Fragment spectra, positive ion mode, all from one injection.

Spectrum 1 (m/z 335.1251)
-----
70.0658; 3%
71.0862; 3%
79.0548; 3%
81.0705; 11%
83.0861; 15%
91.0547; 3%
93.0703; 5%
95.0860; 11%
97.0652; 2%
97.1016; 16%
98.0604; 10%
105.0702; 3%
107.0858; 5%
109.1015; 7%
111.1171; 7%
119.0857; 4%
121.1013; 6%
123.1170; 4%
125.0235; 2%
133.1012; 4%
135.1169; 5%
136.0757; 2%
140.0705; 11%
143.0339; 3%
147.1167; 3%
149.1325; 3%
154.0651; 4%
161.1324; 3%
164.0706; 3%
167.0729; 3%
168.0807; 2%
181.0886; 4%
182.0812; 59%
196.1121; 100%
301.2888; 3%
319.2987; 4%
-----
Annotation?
Small ions: 140.0705 C7H10NO2+, 121.1013 C9H13+, 111.1171 C8H15+, 109.1015 C8H13+, 98.0604 C5H8NO+, 97.1016 C7H13+, 95.0860 C7H11+, 83.0861 C6H11+, 81.0705 C6H9+. Eluted at 749 s.

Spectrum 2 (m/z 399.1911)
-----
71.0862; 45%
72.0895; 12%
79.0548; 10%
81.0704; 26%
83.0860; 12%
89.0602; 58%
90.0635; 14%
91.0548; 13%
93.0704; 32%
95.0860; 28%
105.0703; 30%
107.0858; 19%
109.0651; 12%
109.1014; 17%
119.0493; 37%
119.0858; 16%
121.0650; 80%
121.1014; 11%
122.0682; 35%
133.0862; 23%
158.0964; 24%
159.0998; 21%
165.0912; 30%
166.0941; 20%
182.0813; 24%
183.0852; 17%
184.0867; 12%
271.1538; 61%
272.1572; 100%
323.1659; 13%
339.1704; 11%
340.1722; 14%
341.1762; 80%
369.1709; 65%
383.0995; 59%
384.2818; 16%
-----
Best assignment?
Candidate ion formulas, none certain: C22H27N2O5+ 0.67. The first would be C22H26N2O5 as [M+H]+. Assuming C22H27N2O5+: fragment formulas: 341.1762 C21H25O4+, 339.1704 C20H23N2O3+, 323.1659 C21H23O3+, 271.1538 C14H23O5+, 182.0813 C9H12NO3+, 165.0912 C10H13O2+, 158.0964 C11H12N+, 121.1014 C9H13+, 121.0650 C8H9O+, 119.0858 C9H11+, 119.0493 C8H7O+, 109.1014 C8H13+, 109.0651 C7H9O+, 107.0858 C8H11+, 105.0703 C8H9+, 95.0860 C7H11+, 93.0704 C7H9+, 91.0548 C7H7+, 83.0860 C6H11+, 81.0704 C6H9+, 79.0548 C6H7+, 71.0862 C5H11+. Mass differences fit C2H4O2 to 339.1704. Eluted at 751 s.

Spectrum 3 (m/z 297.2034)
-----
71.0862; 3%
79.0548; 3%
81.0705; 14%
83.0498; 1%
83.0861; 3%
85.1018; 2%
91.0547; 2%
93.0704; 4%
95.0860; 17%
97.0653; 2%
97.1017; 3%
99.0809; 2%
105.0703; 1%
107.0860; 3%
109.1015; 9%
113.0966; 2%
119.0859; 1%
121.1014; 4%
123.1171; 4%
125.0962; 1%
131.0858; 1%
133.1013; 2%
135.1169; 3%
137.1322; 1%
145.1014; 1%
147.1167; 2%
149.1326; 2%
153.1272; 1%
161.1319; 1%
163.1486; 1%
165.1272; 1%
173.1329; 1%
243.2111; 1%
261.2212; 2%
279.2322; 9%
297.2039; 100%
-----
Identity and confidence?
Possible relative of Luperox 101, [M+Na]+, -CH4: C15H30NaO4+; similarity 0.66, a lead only. Candidate ion formulas, none certain: C15H30NaO4+ 0.10. Small ions: 113.0966 C7H13O+, 99.0809 C6H11O+, 97.1017 C7H13+, 97.0653 C6H9O+, 95.0860 C7H11+, 93.0704 C7H9+, 91.0547 C7H7+, 85.1018 C6H13+, 83.0861 C6H11+, 83.0498 C5H7O+, 81.0705 C6H9+, 79.0548 C6H7+, 71.0862 C5H11+. Eluted at 763 s.

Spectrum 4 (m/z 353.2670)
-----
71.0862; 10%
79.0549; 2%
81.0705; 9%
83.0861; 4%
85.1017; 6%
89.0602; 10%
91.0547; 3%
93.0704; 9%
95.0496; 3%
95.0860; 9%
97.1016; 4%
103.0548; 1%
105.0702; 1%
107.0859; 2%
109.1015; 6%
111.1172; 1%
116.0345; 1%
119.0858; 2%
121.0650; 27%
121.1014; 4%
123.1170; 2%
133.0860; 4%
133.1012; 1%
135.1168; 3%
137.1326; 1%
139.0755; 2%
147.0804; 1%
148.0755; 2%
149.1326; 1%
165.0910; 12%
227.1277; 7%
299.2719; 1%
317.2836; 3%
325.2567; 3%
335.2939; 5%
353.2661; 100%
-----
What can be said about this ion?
Small ions: 135.1168 C10H15+, 133.0860 C6H13O3+, 123.1170 C9H15+, 121.1014 C9H13+, 121.0650 C8H9O+, 119.0858 C9H11+, 109.1015 C8H13+, 107.0859 C8H11+, 97.1016 C7H13+, 95.0860 C7H11+, 95.0496 C6H7O+, 93.0704 C7H9+, 91.0547 C7H7+, 89.0602 C4H9O2+, 85.1017 C6H13+, 83.0861 C6H11+, 81.0705 C6H9+, 79.0549 C6H7+, 71.0862 C5H11+. Possible markers: 133.0860 (polyethylene glycol unit), 89.0602 (polyethylene glycol unit). Eluted at 775 s.

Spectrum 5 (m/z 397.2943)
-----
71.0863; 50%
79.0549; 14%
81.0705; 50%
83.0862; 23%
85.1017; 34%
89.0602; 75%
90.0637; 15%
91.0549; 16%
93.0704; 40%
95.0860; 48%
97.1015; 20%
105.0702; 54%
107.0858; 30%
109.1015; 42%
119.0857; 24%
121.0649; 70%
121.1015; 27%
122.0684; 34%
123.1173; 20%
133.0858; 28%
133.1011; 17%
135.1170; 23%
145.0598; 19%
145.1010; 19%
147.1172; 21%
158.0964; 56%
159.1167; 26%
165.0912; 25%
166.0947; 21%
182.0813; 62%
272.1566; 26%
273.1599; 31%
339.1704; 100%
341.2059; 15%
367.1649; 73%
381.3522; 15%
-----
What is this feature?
Likely formula C23H40O5 ([M+H]+, ion C23H41O5+). This scan alone may not settle the call. Eluted at 779 s.
Possible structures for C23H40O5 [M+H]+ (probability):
  23% nonoxynol 4, CCCCCCCCCc1ccc(OCCOCCOCCOCCO)cc1
  7% CCCCCCC(C)(C)c1ccc(OCCOCCOCCOCCO)cc1
  70% something else
Peak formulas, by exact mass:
  165.0912 C10H13O2+
  159.1167 C12H15+
  147.1172 C11H15+
  145.1010 C11H13+
  135.1170 C10H15+
  133.1011 C10H13+
  123.1173 C9H15+
  121.1015 C9H13+
  121.0649 C8H9O+
  119.0857 C9H11+
  109.1015 C8H13+
  107.0858 C8H11+
  105.0702 C8H9+
  97.1015 C7H13+
  95.0860 C7H11+
  93.0704 C7H9+
  91.0549 C7H7+
  85.1017 C6H13+
  83.0862 C6H11+
  81.0705 C6H9+
  79.0549 C6H7+
  71.0863 C5H11+

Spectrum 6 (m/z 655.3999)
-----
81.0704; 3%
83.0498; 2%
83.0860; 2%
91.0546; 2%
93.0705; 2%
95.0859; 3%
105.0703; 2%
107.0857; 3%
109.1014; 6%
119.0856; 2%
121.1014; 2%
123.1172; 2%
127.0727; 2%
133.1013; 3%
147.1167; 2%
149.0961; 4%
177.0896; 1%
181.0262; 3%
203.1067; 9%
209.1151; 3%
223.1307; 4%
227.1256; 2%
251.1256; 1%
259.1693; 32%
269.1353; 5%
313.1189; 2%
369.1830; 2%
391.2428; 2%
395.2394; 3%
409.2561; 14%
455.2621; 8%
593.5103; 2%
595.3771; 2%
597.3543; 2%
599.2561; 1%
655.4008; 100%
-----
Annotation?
Likely formula C33H60O11 ([M+Na]+, ion C33H60NaO11+). This scan alone may not settle the call. Eluted at 783 s.
Peak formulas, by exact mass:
  655.4008 C33H60NaO11+ (precursor)
  455.2621 C22H40NaO8+
  409.2561 C21H38NaO6+
  259.1693 C17H23O2+
  227.1256 C10H20NaO4+
  223.1307 C11H20NaO3+
  209.1151 C10H18NaO3+
  203.1067 C13H15O2+
  177.0896 C9H14NaO2+
  149.0961 C10H13O+
  147.1167 C11H15+
  133.1013 C10H13+
  127.0727 C5H12NaO2+
  123.1172 C9H15+
  121.1014 C9H13+
  119.0856 C9H11+
  109.1014 C8H13+
  107.0857 C8H11+
  105.0703 C8H9+
  95.0859 C7H11+
  93.0705 C7H9+
  91.0546 C7H7+
  83.0860 C6H11+
  83.0498 C5H7O+
  81.0704 C6H9+

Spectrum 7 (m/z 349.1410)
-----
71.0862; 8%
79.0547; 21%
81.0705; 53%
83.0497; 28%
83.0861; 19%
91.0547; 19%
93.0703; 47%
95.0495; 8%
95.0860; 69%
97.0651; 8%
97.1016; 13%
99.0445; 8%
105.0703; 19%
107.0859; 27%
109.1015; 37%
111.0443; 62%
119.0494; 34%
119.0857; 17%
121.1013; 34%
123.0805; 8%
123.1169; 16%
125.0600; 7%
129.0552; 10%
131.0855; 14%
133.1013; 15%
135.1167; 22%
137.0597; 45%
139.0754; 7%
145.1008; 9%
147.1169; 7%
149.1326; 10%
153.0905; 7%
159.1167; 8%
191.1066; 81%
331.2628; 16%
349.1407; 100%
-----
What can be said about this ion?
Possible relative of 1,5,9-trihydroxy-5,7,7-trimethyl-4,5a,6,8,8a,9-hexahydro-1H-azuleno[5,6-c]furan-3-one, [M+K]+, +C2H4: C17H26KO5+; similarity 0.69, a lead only. Candidate ion formulas, none certain: C15H26O7P+ 0.37; C20H22NaO4+ 0.09. Small ions: 159.1167 C12H15+, 149.1326 C11H17+, 147.1169 C11H15+, 135.1167 C10H15+, 133.1013 C10H13+, 131.0855 C10H11+, 129.0552 C6H9O3+, 125.0600 C7H9O2+, 123.1169 C9H15+, 123.0805 C8H11O+, 121.1013 C9H13+, 119.0857 C9H11+, 111.0443 C6H7O2+, 109.1015 C8H13+, 107.0859 C8H11+, 105.0703 C8H9+, 99.0445 C5H7O2+, 97.1016 C7H13+, 97.0651 C6H9O+, 95.0860 C7H11+, 95.0495 C6H7O+, 93.0703 C7H9+, 91.0547 C7H7+, 83.0861 C6H11+, 83.0497 C5H7O+, 81.0705 C6H9+, 79.0547 C6H7+, 71.0862 C5H11+. Possible markers: 91.0547 (benzyl or tropylium). Eluted at 789 s.

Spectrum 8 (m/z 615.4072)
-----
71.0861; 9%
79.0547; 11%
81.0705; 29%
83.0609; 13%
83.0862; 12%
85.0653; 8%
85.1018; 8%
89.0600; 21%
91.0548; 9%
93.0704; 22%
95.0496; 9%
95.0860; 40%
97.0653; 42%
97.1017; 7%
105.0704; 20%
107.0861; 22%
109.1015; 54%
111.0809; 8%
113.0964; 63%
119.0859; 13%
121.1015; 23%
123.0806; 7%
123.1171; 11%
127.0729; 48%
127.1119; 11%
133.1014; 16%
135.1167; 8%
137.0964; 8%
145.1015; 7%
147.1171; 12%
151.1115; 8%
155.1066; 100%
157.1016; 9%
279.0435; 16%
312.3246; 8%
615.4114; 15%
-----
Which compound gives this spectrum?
Ion formula probably C40H55O5+. Eluted at 790 s.
Peak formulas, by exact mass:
  615.4114 C40H55O5+ (precursor)
  157.1016 C12H13+
  155.1066 C9H15O2+
  151.1115 C10H15O+
  147.1171 C11H15+
  145.1015 C11H13+
  137.0964 C9H13O+
  135.1167 C10H15+
  133.1014 C10H13+
  127.1119 C8H15O+
  123.1171 C9H15+
  123.0806 C8H11O+
  121.1015 C9H13+
  119.0859 C9H11+
  113.0964 C7H13O+
  111.0809 C7H11O+
  109.1015 C8H13+
  107.0861 C8H11+
  105.0704 C8H9+
  97.1017 C7H13+
  97.0653 C6H9O+
  95.0860 C7H11+
  95.0496 C6H7O+
  93.0704 C7H9+
  91.0548 C7H7+
  85.1018 C6H13+
  85.0653 C5H9O+
  83.0862 C6H11+
  81.0705 C6H9+
  79.0547 C6H7+
  71.0861 C5H11+

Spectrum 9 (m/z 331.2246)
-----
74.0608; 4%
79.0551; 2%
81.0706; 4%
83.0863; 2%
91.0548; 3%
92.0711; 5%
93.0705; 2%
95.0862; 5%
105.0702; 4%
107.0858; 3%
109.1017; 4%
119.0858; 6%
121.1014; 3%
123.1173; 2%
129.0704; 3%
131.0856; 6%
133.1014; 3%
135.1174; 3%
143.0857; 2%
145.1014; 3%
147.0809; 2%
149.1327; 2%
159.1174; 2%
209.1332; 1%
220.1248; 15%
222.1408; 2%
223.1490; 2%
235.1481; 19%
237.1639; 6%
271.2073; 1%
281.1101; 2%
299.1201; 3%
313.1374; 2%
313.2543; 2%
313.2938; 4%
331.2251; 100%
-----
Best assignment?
Small ions: 149.1327 C11H17+, 135.1174 C10H15+, 133.1014 C10H13+, 131.0856 C10H11+, 129.0704 C10H9+, 123.1173 C9H15+, 121.1014 C9H13+, 119.0858 C9H11+, 109.1017 C8H13+, 107.0858 C8H11+, 105.0702 C8H9+, 95.0862 C7H11+, 93.0705 C7H9+, 92.0711 C3H10NO2+, 91.0548 C7H7+, 83.0863 C6H11+, 81.0706 C6H9+, 74.0608 C3H8NO+. Eluted at 798 s.

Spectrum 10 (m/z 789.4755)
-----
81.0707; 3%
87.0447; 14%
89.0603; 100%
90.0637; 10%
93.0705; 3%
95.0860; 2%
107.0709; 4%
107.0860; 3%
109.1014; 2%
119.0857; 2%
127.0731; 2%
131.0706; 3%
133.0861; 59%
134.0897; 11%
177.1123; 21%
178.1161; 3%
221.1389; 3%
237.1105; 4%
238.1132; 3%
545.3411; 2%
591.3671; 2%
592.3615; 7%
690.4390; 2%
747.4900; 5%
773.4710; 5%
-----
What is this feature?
Likely formula C42H70O12 ([M+Na]+, ion C42H70NaO12+). Another ion of the same compound would help confirm this. Eluted at 802 s.
Peak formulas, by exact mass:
  87.0447 C4H7O2+

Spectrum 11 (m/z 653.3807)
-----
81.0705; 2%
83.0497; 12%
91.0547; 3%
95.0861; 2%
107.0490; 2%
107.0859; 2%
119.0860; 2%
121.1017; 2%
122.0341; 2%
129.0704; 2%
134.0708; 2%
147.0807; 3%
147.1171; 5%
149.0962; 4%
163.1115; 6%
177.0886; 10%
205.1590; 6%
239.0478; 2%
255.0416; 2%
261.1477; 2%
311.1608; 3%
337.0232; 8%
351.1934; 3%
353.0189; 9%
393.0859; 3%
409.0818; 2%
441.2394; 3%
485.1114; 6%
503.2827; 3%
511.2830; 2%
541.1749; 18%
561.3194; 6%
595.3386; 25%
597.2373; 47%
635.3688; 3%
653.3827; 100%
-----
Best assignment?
Small ions: 149.0962 C10H13O+, 147.1171 C11H15+, 91.0547 C7H7+, 83.0497 C5H7O+. Eluted at 804 s.

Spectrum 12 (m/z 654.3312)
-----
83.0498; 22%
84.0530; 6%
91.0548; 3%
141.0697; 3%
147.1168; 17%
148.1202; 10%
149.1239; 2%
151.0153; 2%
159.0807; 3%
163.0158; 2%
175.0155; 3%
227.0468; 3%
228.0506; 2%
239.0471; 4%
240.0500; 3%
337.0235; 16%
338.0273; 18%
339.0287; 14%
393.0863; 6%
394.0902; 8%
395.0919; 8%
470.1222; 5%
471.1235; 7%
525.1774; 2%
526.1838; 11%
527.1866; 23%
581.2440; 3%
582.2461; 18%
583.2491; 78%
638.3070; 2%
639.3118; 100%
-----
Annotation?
Ion formula probably C33H54NO8P2+. This scan alone may not settle the call. Eluted at 812 s.
Peak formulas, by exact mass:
  639.3118 C32H51NO8P2+•
  583.2491 C28H43NO8P2+•
  393.0863 C15H23O8P2+
  338.0273 C18H12O3P2+•
  337.0235 C11H15O8P2+
  147.1168 C11H15+
  83.0498 C5H7O+

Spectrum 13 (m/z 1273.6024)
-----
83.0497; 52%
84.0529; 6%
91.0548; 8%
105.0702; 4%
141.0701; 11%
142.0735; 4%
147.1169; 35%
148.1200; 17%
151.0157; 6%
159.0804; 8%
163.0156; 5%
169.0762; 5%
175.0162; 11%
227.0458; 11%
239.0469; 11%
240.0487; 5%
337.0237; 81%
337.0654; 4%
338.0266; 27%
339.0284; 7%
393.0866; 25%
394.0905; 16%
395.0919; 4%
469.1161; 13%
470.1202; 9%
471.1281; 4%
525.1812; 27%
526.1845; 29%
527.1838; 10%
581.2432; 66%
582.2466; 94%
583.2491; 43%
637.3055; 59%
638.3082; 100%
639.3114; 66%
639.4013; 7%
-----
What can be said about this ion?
The ion at 637.3055 would be the monomer if this is a proton-bound dimer. Small ions: 159.0804 C11H11O+, 147.1169 C11H15+, 141.0701 C11H9+, 91.0548 C7H7+, 83.0497 C5H7O+. Eluted at 815 s.

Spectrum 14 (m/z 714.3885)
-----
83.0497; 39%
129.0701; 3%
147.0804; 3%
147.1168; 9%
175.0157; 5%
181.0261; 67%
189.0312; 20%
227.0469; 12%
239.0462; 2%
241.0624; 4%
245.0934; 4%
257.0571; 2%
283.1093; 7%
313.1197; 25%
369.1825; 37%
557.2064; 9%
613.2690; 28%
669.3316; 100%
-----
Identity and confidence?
Mass differences fit C2H7N to 669.3316. Small ions: 147.1168 C11H15+, 83.0497 C5H7O+. Eluted at 816 s.

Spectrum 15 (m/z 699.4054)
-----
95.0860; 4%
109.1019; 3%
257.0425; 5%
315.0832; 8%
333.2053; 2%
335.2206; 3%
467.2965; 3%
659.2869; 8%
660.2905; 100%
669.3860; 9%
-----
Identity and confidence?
Ion formula probably C38H60NaO10+. This scan alone may not settle the call. Some main peaks are unassigned, so the spectrum may be mixed. Eluted at 818 s.

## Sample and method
Organisms in the study include: Fungi, Bacteria, Eukaryota
Preparation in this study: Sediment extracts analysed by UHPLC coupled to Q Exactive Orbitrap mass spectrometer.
Study design: Ocean sediments from the Arctic and the Gulf of Maine were profiled by untargeted metabolomics. The runs are single environmental samples with no treatment groups.
Sample: material: ocean sediment; method: UHPLC Q Exactive Orbitrap
Data set: Ocean Sediments
